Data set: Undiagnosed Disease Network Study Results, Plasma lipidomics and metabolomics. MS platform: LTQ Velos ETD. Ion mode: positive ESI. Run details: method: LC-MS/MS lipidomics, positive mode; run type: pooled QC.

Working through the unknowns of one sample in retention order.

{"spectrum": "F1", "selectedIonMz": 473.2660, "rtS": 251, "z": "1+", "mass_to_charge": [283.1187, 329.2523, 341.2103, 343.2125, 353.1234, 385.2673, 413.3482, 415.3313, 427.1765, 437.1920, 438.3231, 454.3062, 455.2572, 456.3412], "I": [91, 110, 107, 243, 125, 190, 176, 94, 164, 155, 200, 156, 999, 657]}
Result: Ion formula probably C27H33N6O2+.

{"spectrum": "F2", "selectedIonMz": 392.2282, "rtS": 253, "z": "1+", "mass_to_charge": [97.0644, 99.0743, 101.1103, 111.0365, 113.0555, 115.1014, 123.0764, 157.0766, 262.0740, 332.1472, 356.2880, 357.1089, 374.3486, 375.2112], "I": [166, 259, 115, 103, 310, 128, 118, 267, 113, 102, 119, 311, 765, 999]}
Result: Ion formula probably C18H34NO8+. A better scan would help confirm this.

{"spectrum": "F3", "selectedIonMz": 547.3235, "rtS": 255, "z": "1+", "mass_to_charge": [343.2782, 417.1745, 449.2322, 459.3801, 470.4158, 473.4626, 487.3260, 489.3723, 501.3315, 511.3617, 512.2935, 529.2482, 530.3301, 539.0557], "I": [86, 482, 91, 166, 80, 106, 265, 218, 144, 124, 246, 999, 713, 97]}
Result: Ion formula probably C29H48NaO8+.

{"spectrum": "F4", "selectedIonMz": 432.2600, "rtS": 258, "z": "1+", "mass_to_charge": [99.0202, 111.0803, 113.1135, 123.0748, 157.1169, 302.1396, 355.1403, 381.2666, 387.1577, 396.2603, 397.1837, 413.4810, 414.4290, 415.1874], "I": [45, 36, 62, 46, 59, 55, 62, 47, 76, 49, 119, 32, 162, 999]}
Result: Ion formula probably C21H38NO8+. A better scan would help confirm this. Some main peaks are unassigned, so the spectrum may be mixed.

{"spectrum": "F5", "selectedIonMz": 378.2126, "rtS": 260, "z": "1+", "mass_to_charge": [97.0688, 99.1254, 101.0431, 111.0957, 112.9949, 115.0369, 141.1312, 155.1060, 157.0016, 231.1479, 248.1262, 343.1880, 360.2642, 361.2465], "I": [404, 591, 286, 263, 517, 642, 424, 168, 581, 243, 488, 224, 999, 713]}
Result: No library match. No formula scored well.

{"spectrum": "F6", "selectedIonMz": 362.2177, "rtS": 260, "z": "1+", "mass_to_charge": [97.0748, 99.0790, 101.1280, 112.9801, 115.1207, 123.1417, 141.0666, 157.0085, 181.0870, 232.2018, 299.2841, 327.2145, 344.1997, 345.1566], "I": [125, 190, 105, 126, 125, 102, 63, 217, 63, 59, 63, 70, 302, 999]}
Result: Composition C17H32NO7+; not identified further. A better scan would help confirm this. Some main peaks are unassigned, so the spectrum may be mixed.

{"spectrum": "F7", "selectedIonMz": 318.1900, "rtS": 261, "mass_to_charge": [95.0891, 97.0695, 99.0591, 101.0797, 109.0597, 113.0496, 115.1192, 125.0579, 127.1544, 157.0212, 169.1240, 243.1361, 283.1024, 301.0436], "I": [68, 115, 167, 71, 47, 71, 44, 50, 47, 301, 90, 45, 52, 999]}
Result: Composition C15H28NO6+; not identified further. A better scan would help confirm this. Some main peaks are unassigned, so the spectrum may be mixed.

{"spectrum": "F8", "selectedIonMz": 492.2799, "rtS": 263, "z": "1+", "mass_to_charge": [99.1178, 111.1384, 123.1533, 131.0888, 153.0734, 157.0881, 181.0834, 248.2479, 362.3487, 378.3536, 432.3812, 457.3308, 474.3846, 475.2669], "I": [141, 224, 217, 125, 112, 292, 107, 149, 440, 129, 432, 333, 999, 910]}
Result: Composition C23H42NO10+; not identified further. A better scan would help confirm this. Some main peaks are unassigned, so the spectrum may be mixed.

{"spectrum": "F9", "selectedIonMz": 434.2390, "rtS": 265, "z": "1+", "mass_to_charge": [99.0707, 111.1034, 113.0168, 123.1169, 139.1137, 141.0769, 157.0892, 304.2266, 357.1897, 374.3506, 399.2563, 415.4275, 416.3657, 417.2373], "I": [194, 102, 122, 135, 83, 83, 127, 124, 90, 95, 282, 156, 422, 999], "label": ["", "", "", "C9H15+", "", "", "C11H11N+•", "C19H30NO2+", "C18H29O7+ (loss of C2H7NO2)", "", "", "", "", "C20H35NO8+•"]}
Result: Ion formula probably C20H36NO9+. A better scan would help confirm this.

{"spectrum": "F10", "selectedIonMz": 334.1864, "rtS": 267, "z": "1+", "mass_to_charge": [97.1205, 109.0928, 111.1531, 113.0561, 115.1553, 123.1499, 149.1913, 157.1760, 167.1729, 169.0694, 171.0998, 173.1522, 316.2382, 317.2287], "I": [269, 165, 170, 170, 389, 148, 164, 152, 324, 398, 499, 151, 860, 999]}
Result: Composition C15H28NO7+; not identified further. A better scan would help confirm this. Some main peaks are unassigned, so the spectrum may be mixed.

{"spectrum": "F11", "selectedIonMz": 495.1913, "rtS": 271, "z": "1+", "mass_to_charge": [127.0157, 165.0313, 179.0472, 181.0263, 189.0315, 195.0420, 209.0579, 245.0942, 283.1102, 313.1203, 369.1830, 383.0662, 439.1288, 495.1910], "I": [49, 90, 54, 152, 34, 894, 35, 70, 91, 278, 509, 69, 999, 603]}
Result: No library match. Ranked ion formulas (unconfirmed): C21H37O9P2+ (score 0.68, explains 98%). If right, neutral C21H36O9P2, [M+H]+. Under C21H37O9P2+: main product ions: 439.1288 C17H29O9P2+, 383.0662 C13H21O9P2+, 369.1830 C19H30O5P+, 313.1203 C15H22O5P+, 283.1102 C14H20O4P+, 245.0942 C11H18O4P+, 195.0420 C6H12O5P+, 181.0263 C5H10O5P+, 179.0472 C6H12O4P+, 165.0313 C5H10O4P+, 127.0157 C2H8O4P+. Precursor loses C4H8 to 439.1288.

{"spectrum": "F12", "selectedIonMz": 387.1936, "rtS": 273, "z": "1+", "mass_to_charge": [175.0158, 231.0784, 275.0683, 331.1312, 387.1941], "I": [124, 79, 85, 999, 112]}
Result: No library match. Ranked ion formulas (unconfirmed): C19H32O6P+ (score 0.38, explains 100%). Precursor loses C4H8 to 331.1312.

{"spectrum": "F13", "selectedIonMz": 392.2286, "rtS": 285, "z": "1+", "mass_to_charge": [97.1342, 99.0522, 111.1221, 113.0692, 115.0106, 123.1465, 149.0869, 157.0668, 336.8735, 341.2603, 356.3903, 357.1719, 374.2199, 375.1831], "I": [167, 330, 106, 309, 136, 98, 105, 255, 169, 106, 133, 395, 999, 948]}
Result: Ion formula probably C18H34NO8+. A better scan would help confirm this.

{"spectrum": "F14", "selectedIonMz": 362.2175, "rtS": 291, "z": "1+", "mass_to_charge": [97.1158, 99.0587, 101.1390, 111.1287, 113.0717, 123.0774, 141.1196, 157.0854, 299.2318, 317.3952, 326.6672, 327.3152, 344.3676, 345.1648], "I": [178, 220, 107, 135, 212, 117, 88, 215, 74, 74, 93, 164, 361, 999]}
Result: Composition C17H32NO7+; not identified further. A better scan would help confirm this. Some main peaks are unassigned, so the spectrum may be mixed.

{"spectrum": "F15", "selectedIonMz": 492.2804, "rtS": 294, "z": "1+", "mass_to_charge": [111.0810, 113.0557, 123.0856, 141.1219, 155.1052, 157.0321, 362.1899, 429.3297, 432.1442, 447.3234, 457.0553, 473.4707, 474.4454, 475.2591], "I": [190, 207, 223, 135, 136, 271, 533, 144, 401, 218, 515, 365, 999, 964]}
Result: Composition C23H42NO10+; not identified further. A better scan would help confirm this.
